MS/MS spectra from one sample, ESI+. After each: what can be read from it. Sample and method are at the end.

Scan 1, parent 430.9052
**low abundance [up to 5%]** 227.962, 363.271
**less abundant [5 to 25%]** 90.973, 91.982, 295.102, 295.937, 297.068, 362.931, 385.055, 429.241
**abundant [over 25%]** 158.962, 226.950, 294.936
Reads as inorganic or metal-containing ion. Confidence 0.80. Retention 9.9 min.

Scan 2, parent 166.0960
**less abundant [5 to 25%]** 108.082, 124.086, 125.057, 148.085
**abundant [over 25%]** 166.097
Ion formula probably C8H12N3O+. A better scan would help confirm this. Confidence 0.74. Retention 9.9 min.
Annotated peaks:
  m/z 108.082 C7H10N+
  m/z 124.086 C6H10N3+
  m/z 148.085 C8H10N3+
  m/z 166.097 precursor

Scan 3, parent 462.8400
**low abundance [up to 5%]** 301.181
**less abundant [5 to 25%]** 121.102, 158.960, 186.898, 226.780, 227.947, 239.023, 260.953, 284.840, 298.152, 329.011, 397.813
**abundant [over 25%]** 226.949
Reads as inorganic or metal-containing ion. A better scan would help confirm this. Confidence 0.57. Retention 9.9 min.

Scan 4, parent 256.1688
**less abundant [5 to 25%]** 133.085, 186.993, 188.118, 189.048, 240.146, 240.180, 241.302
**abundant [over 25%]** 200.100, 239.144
Neutral losses: NH3 to 239.144. Candidate ion formulas, none certain: C17H22NO+ 0.80. If right, neutral C17H21NO, [M+H]+. Retention 9.9 min.

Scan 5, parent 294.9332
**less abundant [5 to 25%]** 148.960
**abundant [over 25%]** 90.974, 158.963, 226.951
Reads as inorganic or metal-containing ion. Confidence 0.80. Retention 9.9 min.

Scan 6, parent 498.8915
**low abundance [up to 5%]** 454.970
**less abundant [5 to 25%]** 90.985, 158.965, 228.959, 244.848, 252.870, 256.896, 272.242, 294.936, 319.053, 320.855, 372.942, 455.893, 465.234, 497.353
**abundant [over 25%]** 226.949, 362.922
Reads as inorganic or metal-containing ion. A better scan would help confirm this. Confidence 0.78. Retention 9.9 min.

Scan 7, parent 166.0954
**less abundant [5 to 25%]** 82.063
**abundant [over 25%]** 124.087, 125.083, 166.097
C8H12N3O+; most likely C8H11N3O as [M+H]+. No structure assigned. Confidence 0.85. Retention 9.8 min.
Annotated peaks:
  m/z 124.087 C6H10N3+
  m/z 166.097 precursor

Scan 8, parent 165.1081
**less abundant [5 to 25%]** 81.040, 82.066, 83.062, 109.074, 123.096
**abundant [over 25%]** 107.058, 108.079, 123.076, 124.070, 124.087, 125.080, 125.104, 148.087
Neutral losses: C2H2O to 123.096. Retention 9.9 min.

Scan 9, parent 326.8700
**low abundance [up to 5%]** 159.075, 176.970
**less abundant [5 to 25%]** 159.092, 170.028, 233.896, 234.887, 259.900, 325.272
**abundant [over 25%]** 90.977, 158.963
Reads as inorganic or metal-containing ion. A better scan would help confirm this. Confidence 0.69. Retention 9.9 min.

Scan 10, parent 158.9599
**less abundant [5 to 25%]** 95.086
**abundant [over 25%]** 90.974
Reads as inorganic or metal-containing ion. A better scan would help confirm this. Confidence 0.70. Retention 9.8 min.

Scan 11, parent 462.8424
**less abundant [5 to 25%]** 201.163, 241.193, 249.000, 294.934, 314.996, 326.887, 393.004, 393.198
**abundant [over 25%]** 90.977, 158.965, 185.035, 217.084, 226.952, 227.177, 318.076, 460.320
Reads as inorganic or metal-containing ion. A better scan would help confirm this. Confidence 0.71. Retention 9.9 min.

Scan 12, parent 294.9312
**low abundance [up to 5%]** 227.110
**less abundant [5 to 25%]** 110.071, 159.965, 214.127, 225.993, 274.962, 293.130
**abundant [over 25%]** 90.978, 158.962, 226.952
Reads as inorganic or metal-containing ion. Confidence 0.80. Retention 9.9 min.

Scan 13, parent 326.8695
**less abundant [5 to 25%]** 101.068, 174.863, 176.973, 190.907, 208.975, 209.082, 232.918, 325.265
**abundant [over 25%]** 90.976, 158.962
Reads as inorganic or metal-containing ion. A better scan would help confirm this. Confidence 0.62. Retention 9.9 min.

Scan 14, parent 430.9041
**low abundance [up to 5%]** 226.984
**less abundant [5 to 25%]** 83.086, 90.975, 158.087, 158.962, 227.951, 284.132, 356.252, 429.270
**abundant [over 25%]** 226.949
Reads as inorganic or metal-containing ion. Confidence 0.80. Retention 9.9 min.

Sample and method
Sample origin: Homo sapiens
Acquired on: maXis
Sample: clinical group: healthy; extract: ethanol-water 1:1; material: facial skin swab; method: C18 reverse phase, ESI positive, maXis
Study: Shiseido skin samples
MassIVE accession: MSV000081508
